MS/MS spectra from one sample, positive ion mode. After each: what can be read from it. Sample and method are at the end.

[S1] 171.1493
55.0546	3	C4H7+
72.0447	47	C3H6NO+ (C6H13N lost)
83.0857	13	C6H11+ (C3H8N2O lost)
89.0712	69	C3H9N2O+ (C6H10 lost)
90.0741	2
148.9769	8
153.0655	2
171.1491	100	precursor
Result: C9H19N2O+; most likely C9H18N2O as [M+H]+. No structure assigned. Eluted at 26 s.
Chance of each structure for C9H18N2O [M+H]+: 3-Cyclohexyl-1,1-dimethylurea, CN(C)C(=O)NC1CCCCC1 14%; none of these 86%

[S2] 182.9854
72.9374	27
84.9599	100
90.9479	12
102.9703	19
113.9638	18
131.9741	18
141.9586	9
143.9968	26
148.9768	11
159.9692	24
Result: Likely inorganic or metal-containing ion. Eluted at 44 s.

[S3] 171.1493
55.0547	4	C4H7+
72.0447	48	C3H6NO+ (C6H13N lost)
83.0858	14	C6H11+ (C3H8N2O lost)
88.9528	2
89.0711	71	C3H9N2O+ (C6H10 lost)
90.0745	3
111.0554	2
148.9769	8
153.0654	2
171.1490	100	precursor
Result: C9H19N2O+; most likely C9H18N2O as [M+H]+. No structure assigned. Eluted at 77 s.
Chance of each structure for C9H18N2O [M+H]+: 3-Cyclohexyl-1,1-dimethylurea, CN(C)C(=O)NC1CCCCC1 14%; none of these 86%

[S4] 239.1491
70.9564	4
81.0702	4	C6H9+
89.0599	100	C4H9O2+ (piece *CCOCCO)
90.0631	5
95.0854	6	C7H11+
123.1169	4	C9H15+
133.0858	39	C6H13O3+ (piece *CCOCCOCCO)
177.1126	6	C8H17O4+ (piece *CCOCCOCCOCCO)
179.0413	4
239.1493	11	precursor
Result: Likely pentaethylene glycol, OCCOCCOCCOCCOCCO (C10H22O6, [M+H]+). Eluted at 224 s.
Chance of each structure for C10H22O6 [M+H]+: pentaethylene glycol, OCCOCCOCCOCCOCCO 89%; none of these 11%

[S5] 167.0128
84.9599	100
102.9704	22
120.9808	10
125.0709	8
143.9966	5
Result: Likely inorganic or metal-containing ion. Eluted at 269 s.

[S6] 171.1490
55.0547	8	C4H7+
72.0447	49	C3H6NO+ (C6H13N lost)
83.0494	10	C5H7O+ (C4H12N2 lost)
83.0858	13	C6H11+ (C3H8N2O lost)
89.0712	72	C3H9N2O+ (C6H10 lost)
101.0598	13
111.0441	22
129.0546	10
155.0702	20
171.1490	100	precursor
Result: C9H19N2O+; most likely C9H18N2O as [M+H]+. No structure assigned. This scan alone may not settle the call. Eluted at 314 s.
Chance of each structure for C9H18N2O [M+H]+: 3-Cyclohexyl-1,1-dimethylurea, CN(C)C(=O)NC1CCCCC1 26%; none of these 74%

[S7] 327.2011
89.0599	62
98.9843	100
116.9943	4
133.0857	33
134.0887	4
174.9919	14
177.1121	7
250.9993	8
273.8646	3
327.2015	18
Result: Ion formula C14H31O8+; adduct and structure open. Another ion of the same compound would help confirm this. Some main peaks are unassigned, so the spectrum may be mixed. Eluted at 354 s.

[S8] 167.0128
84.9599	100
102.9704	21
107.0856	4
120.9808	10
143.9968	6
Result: Likely inorganic or metal-containing ion. Eluted at 494 s.

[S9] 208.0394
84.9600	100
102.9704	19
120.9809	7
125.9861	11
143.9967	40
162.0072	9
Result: Reads as calcium adduct ion (CaC7H10N3O2+). Eluted at 533 s.

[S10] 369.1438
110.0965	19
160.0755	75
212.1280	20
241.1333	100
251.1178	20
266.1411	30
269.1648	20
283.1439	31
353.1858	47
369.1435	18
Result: Mass differences fit C3H2O3 to 283.1439. By mass alone: 110.0965 C7H12N+. Formula: undetermined. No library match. Eluted at 658 s.

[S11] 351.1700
144.0808	2	C10H10N+
182.0837	2	C12H10N2+•
221.1071	1	C15H13N2+
230.1409	2	C14H18N2O+•
235.1235	1	C16H15N2+
319.1438	3	C20H19N2O2+ (CH4O lost)
321.1609	3	C20H21N2O2+ (CH2O lost)
333.1600	3	C21H21N2O2+ (H2O lost)
335.1745	9
351.1701	100	precursor
Result: Ion formula C21H23N2O3+; adduct and structure open. Eluted at 662 s.

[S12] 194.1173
58.0656	16	C3H8N+
71.9522	8
89.0599	20
107.0493	3	C7H7O+ (C4H9NO lost)
109.9588	3
130.9889	5
133.0859	4
135.0440	55	C8H7O2+ (C3H9N lost)
136.0474	5
194.1175	100	precursor
Result: Tentative composition C11H16NO2+. This spectrum alone may not be enough to confirm it. Eluted at 663 s.
Chance of each structure: (4-carboxyphenyl)methyl-trimethylazanium, C[N+](C)(C)Cc1ccc(C(=O)O)cc1 as [M]+ 18%; (3-carboxyphenyl)methyl-trimethylazanium, C[N+](C)(C)Cc1cccc(C(=O)O)c1 as [M]+ 13%; 1,3-Benzodioxolylbutanamine, CCC(N)Cc1ccc2c(c1)OCO2 as [M+H]+ 4%; none of these 65%

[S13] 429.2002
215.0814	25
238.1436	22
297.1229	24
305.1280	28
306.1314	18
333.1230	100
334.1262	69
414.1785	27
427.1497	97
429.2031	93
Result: Formula: undetermined. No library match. Eluted at 673 s.

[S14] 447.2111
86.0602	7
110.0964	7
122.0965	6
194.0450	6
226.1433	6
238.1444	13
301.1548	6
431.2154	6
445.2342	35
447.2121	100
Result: Mass differences fit C6H10O4 to 301.1548. By mass alone: 122.0965 C8H12N+, 110.0964 C7H12N+, 86.0602 C4H8NO+. Formula: undetermined. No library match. Eluted at 673 s.

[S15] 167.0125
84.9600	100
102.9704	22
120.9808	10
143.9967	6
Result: Likely inorganic or metal-containing ion. Eluted at 756 s.

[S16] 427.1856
188.0705	24	C11H10NO2+
227.0812	18	C13H11N2O2+
228.0891	55	C13H12N2O2+•
241.0970	19	C14H13N2O2+
269.1283	36	C16H17N2O2+
283.1440	29	C17H19N2O2+
397.1758	44	C22H25N2O5+ (CH2O lost)
411.1912	100
412.1992	47
427.1845	16	precursor
Result: Tentative composition C23H27N2O6+. Eluted at 758 s.

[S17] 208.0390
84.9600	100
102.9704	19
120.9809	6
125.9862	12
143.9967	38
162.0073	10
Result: Reads as calcium adduct ion (CaC7H10N3O2+). Eluted at 761 s.

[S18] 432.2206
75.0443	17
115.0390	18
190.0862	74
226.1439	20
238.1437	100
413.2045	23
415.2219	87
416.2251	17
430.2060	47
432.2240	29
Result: By mass alone: 115.0390 C5H7O3+, 75.0443 C3H7O2+. Candidate ion formulas, none certain: C20H34NO9+, score 0.48. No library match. Eluted at 763 s.

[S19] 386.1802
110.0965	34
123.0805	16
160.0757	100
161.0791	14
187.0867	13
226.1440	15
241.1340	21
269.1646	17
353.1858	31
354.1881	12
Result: By mass alone: 110.0965 C7H12N+. Formula: undetermined. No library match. Eluted at 840 s.

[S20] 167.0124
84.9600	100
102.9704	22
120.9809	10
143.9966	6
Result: Likely inorganic or metal-containing ion. Eluted at 852 s.

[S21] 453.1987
193.0837	7	C9H14NaO3+
211.0605	14	C10H11O5+
240.1597	3	C13H22NO3+
265.1299	4	C15H18N2NaO+
290.1361	15	C14H21NNaO4+
413.2677	5
435.1891	24	C23H28N2NaO5+ (H2O lost)
436.1928	8
451.1838	4
453.2007	100	precursor
Result: C23H30N2NaO6+; most likely C23H30N2O6 as [M+Na]+. No structure assigned. Another ion of the same compound would help confirm this. Eluted at 886 s.

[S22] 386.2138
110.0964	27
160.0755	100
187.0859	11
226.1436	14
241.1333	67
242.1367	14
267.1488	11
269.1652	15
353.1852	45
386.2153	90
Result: Tentative composition C22H29N2O4+. What was isolated is the M+1 isotope of that ion. Eluted at 890 s.

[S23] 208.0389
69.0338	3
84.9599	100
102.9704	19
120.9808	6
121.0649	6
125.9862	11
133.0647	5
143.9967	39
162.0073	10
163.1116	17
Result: Reads as calcium adduct ion (CaC7H10N3O2+). Eluted at 893 s.

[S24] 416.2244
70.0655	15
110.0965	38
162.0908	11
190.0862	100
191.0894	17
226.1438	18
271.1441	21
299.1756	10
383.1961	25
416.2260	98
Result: C23H31N2O5+; most likely C23H30N2O5 as [M+H]+. No structure assigned. What was isolated is the M+1 isotope of that ion. Eluted at 934 s.

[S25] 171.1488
55.0546	3	C4H7+
72.0447	46	C3H6NO+ (C6H13N lost)
83.0858	13	C6H11+ (C3H8N2O lost)
88.9527	2
89.0712	70	C3H9N2O+ (C6H10 lost)
90.0742	3
148.9767	3
171.1491	100	precursor
Result: C9H19N2O+; most likely C9H18N2O as [M+H]+. No structure assigned. Eluted at 941 s.
Chance of each structure for C9H18N2O [M+H]+: 3-Cyclohexyl-1,1-dimethylurea, CN(C)C(=O)NC1CCCCC1 14%; none of these 86%

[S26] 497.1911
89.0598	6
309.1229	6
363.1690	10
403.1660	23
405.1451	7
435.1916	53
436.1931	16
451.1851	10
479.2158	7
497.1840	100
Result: Mass differences fit CH2O2 to 451.1851. By mass alone: 89.0598 C4H9O2+. Formula: undetermined. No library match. Eluted at 976 s.

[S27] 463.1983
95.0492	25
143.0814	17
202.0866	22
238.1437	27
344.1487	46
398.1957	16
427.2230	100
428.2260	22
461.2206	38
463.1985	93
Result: Mass differences fit HCl to 427.2230. By mass alone: 143.0814 C6H11N2O2+. Formula: undetermined. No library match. Eluted at 981 s.

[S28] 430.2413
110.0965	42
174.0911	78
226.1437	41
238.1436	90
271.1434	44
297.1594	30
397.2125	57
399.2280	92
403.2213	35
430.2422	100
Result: C24H33N2O5+; most likely C24H32N2O5 as [M+H]+. No structure assigned. What was isolated is the M+1 isotope of that ion. Eluted at 1018 s.

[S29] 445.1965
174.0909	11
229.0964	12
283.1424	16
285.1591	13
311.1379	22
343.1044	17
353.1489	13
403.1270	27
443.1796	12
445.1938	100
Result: Mass differences fit C6H10O5 to 283.1424. Formula: undetermined. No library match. Eluted at 1023 s.

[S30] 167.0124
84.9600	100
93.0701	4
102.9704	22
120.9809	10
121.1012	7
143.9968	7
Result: Likely inorganic or metal-containing ion. Eluted at 1030 s.

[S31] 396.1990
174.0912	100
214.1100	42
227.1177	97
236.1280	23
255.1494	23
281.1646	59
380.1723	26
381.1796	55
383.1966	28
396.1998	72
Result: C23H27N2O4+; most likely C23H26N2O4 as [M+H]+. No structure assigned. What was isolated is the M+1 isotope of that ion. Eluted at 1109 s.

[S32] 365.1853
156.0804	5	C11H10N+
182.0834	4
197.1072	100	C13H13N2+
209.1075	4	C14H13N2+
221.1071	6	C15H13N2+
223.1224	5	C15H15N2+
249.1385	9	C17H17N2+
251.1540	94	C17H19N2+
279.1125	6	C17H15N2O2+ (C5H10O lost)
365.1859	86	precursor
Result: C22H25N2O3+; most likely C22H24N2O3 as [M+H]+. No structure assigned. Eluted at 1112 s.

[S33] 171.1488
55.0547	4	C4H7+
72.0447	50	C3H6NO+ (C6H13N lost)
83.0858	13	C6H11+ (C3H8N2O lost)
88.9528	3
89.0712	70	C3H9N2O+ (C6H10 lost)
90.0745	2
148.9767	3
171.1491	100	precursor
Result: C9H19N2O+; most likely C9H18N2O as [M+H]+. No structure assigned. Eluted at 1115 s.
Chance of each structure for C9H18N2O [M+H]+: 3-Cyclohexyl-1,1-dimethylurea, CN(C)C(=O)NC1CCCCC1 14%; none of these 86%

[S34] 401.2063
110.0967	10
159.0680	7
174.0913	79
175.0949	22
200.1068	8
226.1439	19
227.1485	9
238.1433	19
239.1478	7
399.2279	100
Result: Tentative composition C22H29N2O5+. Another ion of the same compound would help confirm this. Eluted at 1123 s.

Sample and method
Sample origin: Mitragyna speciosa
Acquired on: Q Exactive Plus
Method: positive mode, Q Exactive Plus
Material: leaf
Strain: red vein
Title: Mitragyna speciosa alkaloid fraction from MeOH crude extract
Keywords: Natural Product
